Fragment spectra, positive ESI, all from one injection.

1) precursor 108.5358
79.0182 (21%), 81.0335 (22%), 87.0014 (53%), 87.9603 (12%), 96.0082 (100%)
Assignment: Unassigned. Observed at 8.9 min.

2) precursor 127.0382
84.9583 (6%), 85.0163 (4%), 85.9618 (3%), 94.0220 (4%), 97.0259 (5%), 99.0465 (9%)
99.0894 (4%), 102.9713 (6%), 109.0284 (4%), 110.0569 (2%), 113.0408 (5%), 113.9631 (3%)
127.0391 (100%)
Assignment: Ion formula probably C6H7O3+. Possibly formed in the source. Observed at 9.2 min.

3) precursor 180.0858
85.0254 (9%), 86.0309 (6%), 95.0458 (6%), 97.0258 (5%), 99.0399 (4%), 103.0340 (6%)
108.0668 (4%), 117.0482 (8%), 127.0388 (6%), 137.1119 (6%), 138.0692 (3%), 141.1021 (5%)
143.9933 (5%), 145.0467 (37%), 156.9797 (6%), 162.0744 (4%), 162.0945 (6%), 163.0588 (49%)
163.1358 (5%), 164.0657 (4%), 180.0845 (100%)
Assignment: Ion formula probably C6H14NO5+. Observed at 9.5 min.

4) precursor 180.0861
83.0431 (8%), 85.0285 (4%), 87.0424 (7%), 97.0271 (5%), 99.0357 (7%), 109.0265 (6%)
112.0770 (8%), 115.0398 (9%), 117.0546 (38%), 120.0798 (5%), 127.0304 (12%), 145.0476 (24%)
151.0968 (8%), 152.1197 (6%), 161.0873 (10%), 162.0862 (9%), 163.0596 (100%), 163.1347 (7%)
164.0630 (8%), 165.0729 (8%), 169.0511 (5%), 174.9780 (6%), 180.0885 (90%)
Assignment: Neutral losses: NH3 to 163.0596. Fragments with one fitting formula: 117.0546 C5H9O3+, 87.0424 C4H7O2+. Observed at 9.0 min.

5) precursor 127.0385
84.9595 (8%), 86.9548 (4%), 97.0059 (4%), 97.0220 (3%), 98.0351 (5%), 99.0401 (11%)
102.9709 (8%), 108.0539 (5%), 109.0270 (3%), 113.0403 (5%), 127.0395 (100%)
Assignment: Ion formula probably C6H7O3+. Possibly formed in the source. Observed at 9.2 min.

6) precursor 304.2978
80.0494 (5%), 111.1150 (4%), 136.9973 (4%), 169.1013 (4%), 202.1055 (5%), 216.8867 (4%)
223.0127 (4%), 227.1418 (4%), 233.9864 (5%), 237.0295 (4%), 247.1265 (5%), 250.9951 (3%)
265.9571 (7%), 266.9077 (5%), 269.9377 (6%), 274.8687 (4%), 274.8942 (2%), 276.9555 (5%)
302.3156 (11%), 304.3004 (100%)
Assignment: Fragments with one fitting formula: 80.0494 C5H6N+. Observed at 8.9 min.

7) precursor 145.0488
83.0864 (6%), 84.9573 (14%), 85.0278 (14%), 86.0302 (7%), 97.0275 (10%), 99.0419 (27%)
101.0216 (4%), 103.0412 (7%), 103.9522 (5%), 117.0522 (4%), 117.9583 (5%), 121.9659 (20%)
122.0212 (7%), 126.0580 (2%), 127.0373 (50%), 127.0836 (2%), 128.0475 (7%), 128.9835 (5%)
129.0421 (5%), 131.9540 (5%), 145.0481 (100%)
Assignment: Ion formula probably C6H9O4+. Another ion of the same compound would help confirm this. Observed at 9.0 min.

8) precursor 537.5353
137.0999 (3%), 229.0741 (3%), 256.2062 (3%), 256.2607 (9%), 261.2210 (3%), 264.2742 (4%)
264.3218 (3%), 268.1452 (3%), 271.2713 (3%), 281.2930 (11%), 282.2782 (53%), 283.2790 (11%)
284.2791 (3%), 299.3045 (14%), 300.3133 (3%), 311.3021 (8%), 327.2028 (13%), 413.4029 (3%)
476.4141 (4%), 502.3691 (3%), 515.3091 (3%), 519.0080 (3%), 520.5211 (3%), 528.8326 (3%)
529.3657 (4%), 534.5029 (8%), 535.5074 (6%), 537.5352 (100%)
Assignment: Ion formula probably C34H69N2O2+. A better scan would help confirm this. Observed at 9.5 min.
Structure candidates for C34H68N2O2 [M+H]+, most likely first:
- N-[2-(hexadecanoylamino)ethyl]hexadecanamide, CCCCCCCCCCCCCCCC(=O)NCCNC(=O)CCCCCCCCCCCCCCC (0.24)
- none of these (0.76)
Assigned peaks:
- 256.2607: C16H34NO+
- 261.2210: C18H29O+
- 271.2713: C16H35N2O+
- 281.2930: C18H37N2+
- 282.2782: C18H36NO+
- 299.3045: C18H39N2O+
- 311.3021: C19H39N2O+
- 537.5352: precursor

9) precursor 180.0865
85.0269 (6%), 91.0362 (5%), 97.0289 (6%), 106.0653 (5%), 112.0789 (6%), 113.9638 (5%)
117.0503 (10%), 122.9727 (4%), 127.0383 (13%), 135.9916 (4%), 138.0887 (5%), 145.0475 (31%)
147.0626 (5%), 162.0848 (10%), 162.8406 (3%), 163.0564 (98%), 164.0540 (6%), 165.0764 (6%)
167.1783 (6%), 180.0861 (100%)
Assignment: Ion formula probably C6H14NO5+. A better scan would help confirm this. Observed at 9.5 min.

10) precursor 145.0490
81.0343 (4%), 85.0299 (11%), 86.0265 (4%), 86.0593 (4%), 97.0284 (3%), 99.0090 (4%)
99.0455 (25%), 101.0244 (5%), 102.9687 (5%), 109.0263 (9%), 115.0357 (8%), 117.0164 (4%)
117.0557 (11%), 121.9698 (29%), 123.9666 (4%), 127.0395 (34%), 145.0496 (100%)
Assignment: Ion formula probably C6H9O4+. Another ion of the same compound would help confirm this. Observed at 9.0 min.

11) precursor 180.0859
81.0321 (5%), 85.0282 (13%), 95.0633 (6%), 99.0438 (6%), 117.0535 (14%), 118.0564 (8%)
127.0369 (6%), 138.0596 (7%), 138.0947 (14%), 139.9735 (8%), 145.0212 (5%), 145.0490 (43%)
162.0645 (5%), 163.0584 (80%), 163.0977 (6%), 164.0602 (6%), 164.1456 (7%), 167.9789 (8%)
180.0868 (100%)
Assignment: Likely formula C6H10O5 ([M+NH4]+, ion C6H14NO5+). A better scan would help confirm this. Observed at 8.9 min.
Structure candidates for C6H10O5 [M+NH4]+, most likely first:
- 1,6-anhydro-b-glucose, OC1C2COC(O2)C(O)C1O (0.14)
- 1,5-Anhydro-fructose, O=C1COC(CO)C(O)C1O (0.08)
- 3,4,5-trihydroxy-6-methyloxan-2-one, CC1OC(=O)C(O)C(O)C1O (0.06)
- 3,4,5-trihydroxy-3-methyloxan-2-one, CC1(O)C(=O)OCC(O)C1O (0.03)
- none of these (0.69)
Assigned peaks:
- 81.0321: C5H5O+ (loss of CH9NO4)
- 85.0282: C4H5O2+ (loss of C2H9NO3)
- 99.0438: C5H7O2+ (loss of CH7NO3)
- 117.0535: C5H9O3+ (loss of CH5NO2)
- 145.0490: C6H9O4+ (loss of H2O + NH3)
- 163.0584: C6H11O5+ (loss of NH3)
- 180.0868: precursor

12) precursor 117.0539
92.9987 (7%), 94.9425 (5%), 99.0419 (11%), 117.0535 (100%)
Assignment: Composition C5H9O3+; not identified further. A better scan would help confirm this. Observed at 9.3 min.

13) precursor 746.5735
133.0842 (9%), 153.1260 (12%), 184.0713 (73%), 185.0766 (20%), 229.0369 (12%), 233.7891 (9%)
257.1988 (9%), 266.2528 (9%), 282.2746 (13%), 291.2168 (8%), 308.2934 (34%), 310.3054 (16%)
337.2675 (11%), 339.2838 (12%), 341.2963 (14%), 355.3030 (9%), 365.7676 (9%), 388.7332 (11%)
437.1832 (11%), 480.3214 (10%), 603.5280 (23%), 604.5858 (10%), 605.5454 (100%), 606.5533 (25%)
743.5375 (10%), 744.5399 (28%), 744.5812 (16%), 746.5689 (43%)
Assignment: Likely the lipid PE 36:1 (C41H80NO8P, [M+H]+). Observed at 9.4 min.
Assigned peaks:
- 153.1260: C10H17O+
- 184.0713: C5H15NO4P+
- 291.2168: C15H31O5+
- 308.2934: C20H38NO+
- 605.5454: C39H73O4+
- 606.5533: C35H77NO4P+
- 746.5689: precursor

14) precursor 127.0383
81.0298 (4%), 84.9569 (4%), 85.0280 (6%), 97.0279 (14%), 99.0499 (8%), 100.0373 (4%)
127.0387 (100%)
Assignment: Ion formula probably C6H7O3+. Observed at 9.2 min.

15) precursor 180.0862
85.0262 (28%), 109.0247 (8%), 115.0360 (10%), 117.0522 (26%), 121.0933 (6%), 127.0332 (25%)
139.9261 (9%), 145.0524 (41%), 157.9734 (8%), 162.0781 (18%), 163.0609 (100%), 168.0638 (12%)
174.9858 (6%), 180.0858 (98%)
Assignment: Ion formula probably C6H14NO5+. A better scan would help confirm this. Observed at 9.5 min.

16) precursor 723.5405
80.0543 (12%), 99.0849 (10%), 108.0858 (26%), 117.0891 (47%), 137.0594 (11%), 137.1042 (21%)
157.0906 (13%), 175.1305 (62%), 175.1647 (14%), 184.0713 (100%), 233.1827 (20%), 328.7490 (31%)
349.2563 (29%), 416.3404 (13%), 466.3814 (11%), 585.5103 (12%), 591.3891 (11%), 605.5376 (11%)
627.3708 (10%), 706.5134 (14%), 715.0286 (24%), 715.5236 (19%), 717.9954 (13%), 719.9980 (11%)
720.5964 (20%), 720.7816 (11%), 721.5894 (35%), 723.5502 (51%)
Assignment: Neutral losses: NH3 to 706.5134. Observed at 9.5 min.

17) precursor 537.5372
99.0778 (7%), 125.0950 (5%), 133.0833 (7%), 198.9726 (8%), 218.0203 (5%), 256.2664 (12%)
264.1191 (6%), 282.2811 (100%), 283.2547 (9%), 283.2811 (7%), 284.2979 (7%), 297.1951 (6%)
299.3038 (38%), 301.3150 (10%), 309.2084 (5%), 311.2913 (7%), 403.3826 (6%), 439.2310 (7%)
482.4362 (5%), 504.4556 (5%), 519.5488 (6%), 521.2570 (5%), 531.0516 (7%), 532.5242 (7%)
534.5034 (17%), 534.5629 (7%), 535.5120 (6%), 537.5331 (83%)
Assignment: Ion formula probably C34H69N2O2+. Observed at 9.4 min.

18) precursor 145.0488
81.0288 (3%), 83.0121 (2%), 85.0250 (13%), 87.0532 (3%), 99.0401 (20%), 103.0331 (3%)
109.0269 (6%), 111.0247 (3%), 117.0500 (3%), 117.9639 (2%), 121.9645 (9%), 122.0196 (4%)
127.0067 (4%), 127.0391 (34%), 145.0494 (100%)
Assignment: Ion formula probably C6H9O4+. Another ion of the same compound would help confirm this. Observed at 9.0 min.

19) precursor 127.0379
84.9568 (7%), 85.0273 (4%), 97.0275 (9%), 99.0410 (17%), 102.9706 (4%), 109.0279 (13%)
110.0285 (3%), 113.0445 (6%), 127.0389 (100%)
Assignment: Ion formula probably C6H7O3+. The call may need more than this one scan. Observed at 9.1 min.

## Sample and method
Organism: Homo sapiens
Instrument: maXis
Sample: blank or medium control
Extract: ethyl acetate and methanol
Method: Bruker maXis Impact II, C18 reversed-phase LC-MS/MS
Clinical group: cystic fibrosis
Material: sputum
Title: Longitudinal CF Sputum Samples
Tags: Cystic Fibrosis
